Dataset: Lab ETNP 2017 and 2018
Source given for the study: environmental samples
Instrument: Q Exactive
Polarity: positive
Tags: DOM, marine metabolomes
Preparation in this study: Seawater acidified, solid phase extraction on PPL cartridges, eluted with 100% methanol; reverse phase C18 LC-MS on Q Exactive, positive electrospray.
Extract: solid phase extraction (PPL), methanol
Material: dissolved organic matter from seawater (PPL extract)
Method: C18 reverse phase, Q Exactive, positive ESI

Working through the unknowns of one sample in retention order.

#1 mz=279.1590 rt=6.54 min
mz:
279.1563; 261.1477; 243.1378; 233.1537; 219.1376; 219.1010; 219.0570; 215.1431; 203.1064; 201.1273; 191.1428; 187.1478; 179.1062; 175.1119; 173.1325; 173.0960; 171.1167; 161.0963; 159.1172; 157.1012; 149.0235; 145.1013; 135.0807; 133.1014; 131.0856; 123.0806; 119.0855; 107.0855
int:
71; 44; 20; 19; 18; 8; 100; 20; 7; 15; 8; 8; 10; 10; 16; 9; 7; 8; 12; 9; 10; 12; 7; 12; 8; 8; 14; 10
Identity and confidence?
Ion C16H23O4+, likely [M+H]+ of C16H22O4; structure open. Estimated probability 0.95.
Assigned peaks: m/z 107.0855 C8H11+ | m/z 119.0855 C9H11+ | m/z 123.0806 C8H11O+ | m/z 131.0856 C10H11+ | m/z 133.1014 C10H13+ | m/z 135.0807 C9H11O+ | m/z 145.1013 C11H13+ | m/z 149.0235 C8H5O3+ | m/z 157.1012 C12H13+ | m/z 159.1172 C12H15+ | m/z 161.0963 C11H13O+ | m/z 171.1167 C13H15+ | m/z 173.0960 C12H13O+ | m/z 173.1325 C13H17+ | m/z 175.1119 C12H15O+ | m/z 179.1062 C11H15O2+ | m/z 187.1478 C14H19+ (loss of C2H4O4) | m/z 191.1428 C13H19O+ (loss of C3H4O3) | m/z 201.1273 C14H17O+ (loss of C2H6O3) | m/z 203.1064 C13H15O2+ (loss of C3H8O2) | m/z 215.1431 C15H19O+ (loss of CH2O2 + H2O) | m/z 219.1010 C13H15O3+ (loss of C3H8O) | m/z 219.1376 C14H19O2+ (loss of C2H4O2) | m/z 233.1537 C15H21O2+ (loss of CH2O2) | m/z 243.1378 C16H19O2+ (loss of 2 H2O) | m/z 261.1477 C16H21O3+ (loss of H2O) | m/z 279.1563 C16H23O4+ (precursor)

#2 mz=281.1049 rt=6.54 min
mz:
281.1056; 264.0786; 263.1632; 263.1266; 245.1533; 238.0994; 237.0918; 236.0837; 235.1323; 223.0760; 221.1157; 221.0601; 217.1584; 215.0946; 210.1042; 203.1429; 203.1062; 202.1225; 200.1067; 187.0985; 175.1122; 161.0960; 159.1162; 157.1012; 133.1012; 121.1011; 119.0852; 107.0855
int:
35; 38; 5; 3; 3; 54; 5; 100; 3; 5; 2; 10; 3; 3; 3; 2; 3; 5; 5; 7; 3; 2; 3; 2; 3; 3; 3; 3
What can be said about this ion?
Best ion formula, uncertain: C14H18ClN2O2+. Estimated probability 0.78.
Assigned peaks: m/z 200.1067 C13H14NO+ (loss of CH4ClNO) | m/z 202.1225 C13H16NO+ (loss of CH2ClNO) | m/z 221.0601 C12H12ClNO+• | m/z 236.0837 C13H15ClNO+ (loss of CH3NO) | m/z 238.0994 C13H17ClNO+ (loss of HNCO) | m/z 264.0786 C14H15ClNO2+ (loss of NH3) | m/z 281.1056 C14H18ClN2O2+ (precursor)

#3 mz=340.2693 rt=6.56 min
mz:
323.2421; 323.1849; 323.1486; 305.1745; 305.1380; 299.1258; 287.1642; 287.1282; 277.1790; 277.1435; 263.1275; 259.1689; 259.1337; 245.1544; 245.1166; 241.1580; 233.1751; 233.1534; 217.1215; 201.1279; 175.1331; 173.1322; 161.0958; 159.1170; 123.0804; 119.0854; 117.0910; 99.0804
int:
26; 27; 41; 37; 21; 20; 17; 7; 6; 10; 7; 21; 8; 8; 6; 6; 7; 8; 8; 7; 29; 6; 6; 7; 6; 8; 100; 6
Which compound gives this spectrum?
Composition C16H38NO6+; not identified further. A better scan would help confirm this.

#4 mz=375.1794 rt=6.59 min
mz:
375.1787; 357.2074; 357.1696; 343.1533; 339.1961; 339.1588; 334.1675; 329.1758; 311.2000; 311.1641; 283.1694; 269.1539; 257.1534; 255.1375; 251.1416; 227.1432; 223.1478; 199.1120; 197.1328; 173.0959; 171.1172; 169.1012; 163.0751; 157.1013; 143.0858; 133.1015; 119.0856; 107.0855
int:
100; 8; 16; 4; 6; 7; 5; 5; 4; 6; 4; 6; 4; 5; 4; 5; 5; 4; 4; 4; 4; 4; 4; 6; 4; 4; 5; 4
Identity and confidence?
Best ion formula, uncertain: C21H27O6+. Estimated probability 0.90.
Assigned peaks: m/z 107.0855 C8H11+ | m/z 119.0856 C9H11+ | m/z 133.1015 C10H13+ | m/z 143.0858 C11H11+ | m/z 157.1013 C12H13+ | m/z 163.0751 C10H11O2+ | m/z 169.1012 C13H13+ | m/z 171.1172 C13H15+ | m/z 173.0959 C12H13O+ | m/z 197.1328 C15H17+ | m/z 199.1120 C14H15O+ | m/z 223.1478 C17H19+ | m/z 227.1432 C16H19O+ | m/z 255.1375 C17H19O2+ | m/z 257.1534 C17H21O2+ | m/z 269.1539 C18H21O2+ | m/z 283.1694 C19H23O2+ (loss of C2H4O4) | m/z 311.1641 C20H23O3+ (loss of CH2O2 + H2O) | m/z 329.1758 C20H25O4+ (loss of CH2O2) | m/z 339.1588 C21H23O4+ (loss of 2 H2O) | m/z 343.1533 C20H23O5+ (loss of CH4O) | m/z 357.1696 C21H25O5+ (loss of H2O) | m/z 375.1787 C21H27O6+ (precursor)

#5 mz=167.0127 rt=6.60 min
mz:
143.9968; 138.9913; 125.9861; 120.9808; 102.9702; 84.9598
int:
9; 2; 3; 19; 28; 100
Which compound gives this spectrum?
Reads as inorganic or metal-containing ion. Estimated probability 0.80.

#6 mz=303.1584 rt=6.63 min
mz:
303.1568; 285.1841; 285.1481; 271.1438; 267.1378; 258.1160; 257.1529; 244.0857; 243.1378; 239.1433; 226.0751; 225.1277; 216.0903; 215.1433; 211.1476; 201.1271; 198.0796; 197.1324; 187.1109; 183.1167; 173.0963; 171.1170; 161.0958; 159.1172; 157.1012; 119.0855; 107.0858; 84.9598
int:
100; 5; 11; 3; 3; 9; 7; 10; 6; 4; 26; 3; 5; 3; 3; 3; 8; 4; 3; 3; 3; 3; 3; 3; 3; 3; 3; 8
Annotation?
Losses from the precursor: H2O to 285.1481, CH2O2 to 257.1529, C3H9N to 244.0857, C2H4O2 to 243.1378. By mass alone: 171.1170 C13H15+, 159.1172 C12H15+, 157.1012 C12H13+, 119.0855 C9H11+, 107.0858 C8H11+.

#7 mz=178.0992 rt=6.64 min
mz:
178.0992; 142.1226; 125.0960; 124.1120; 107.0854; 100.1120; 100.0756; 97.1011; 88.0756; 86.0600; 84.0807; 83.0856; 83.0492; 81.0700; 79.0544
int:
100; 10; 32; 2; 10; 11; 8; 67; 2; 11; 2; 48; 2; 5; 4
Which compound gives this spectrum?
[M+H]+ of C8H16ClNO; best candidate, uncertain: 8-chlorooctanamide, NC(=O)CCCCCCCCl. Likely class: Fatty Acyls. Estimated probability 0.64.
Structure candidates for C8H16ClNO [M+H]+, most likely first: 8-chlorooctanamide, NC(=O)CCCCCCCCl (64%) | something else (36%)
Assigned peaks: m/z 79.0544 C6H7+ (loss of C2H10ClNO) | m/z 81.0700 C6H9+ (loss of C2H8ClNO) | m/z 83.0856 C6H11+ (loss of C2H6ClNO) | m/z 86.0600 C4H8NO+ (loss of C4H9Cl) | m/z 97.1011 C7H13+ (loss of CH4ClNO) | m/z 100.0756 C5H10NO+ (loss of C3H7Cl) | m/z 100.1120 C6H14N+ (loss of C2H3ClO) | m/z 142.1226 C8H16NO+ (loss of HCl) | m/z 178.0992 C8H17ClNO+ (precursor)

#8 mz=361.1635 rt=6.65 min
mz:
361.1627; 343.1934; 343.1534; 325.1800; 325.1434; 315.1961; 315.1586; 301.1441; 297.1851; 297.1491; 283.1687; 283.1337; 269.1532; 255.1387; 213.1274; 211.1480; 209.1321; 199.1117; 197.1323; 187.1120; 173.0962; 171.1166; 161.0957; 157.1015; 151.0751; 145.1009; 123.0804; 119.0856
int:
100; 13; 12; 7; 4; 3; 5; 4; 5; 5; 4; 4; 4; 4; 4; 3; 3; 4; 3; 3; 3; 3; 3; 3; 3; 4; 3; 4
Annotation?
Ion C20H25O6+, likely [M+H]+ of C20H24O6; structure open. Estimated probability 0.74.
Assigned peaks: m/z 119.0856 C9H11+ | m/z 123.0804 C8H11O+ | m/z 145.1009 C11H13+ | m/z 151.0751 C9H11O2+ | m/z 157.1015 C12H13+ | m/z 161.0957 C11H13O+ | m/z 171.1166 C13H15+ | m/z 173.0962 C12H13O+ | m/z 187.1120 C13H15O+ | m/z 197.1323 C15H17+ | m/z 199.1117 C14H15O+ | m/z 209.1321 C16H17+ | m/z 211.1480 C16H19+ | m/z 213.1274 C15H17O+ | m/z 255.1387 C17H19O2+ | m/z 269.1532 C18H21O2+ (loss of C2H4O4) | m/z 283.1337 C18H19O3+ (loss of C2H6O3) | m/z 283.1687 C19H23O2+ (loss of CH2O4) | m/z 297.1491 C19H21O3+ (loss of CH2O2 + H2O) | m/z 301.1441 C18H21O4+ (loss of C2H4O2) | m/z 315.1586 C19H23O4+ (loss of CH2O2) | m/z 325.1434 C20H21O4+ (loss of 2 H2O) | m/z 343.1534 C20H23O5+ (loss of H2O) | m/z 361.1627 C20H25O6+ (precursor)
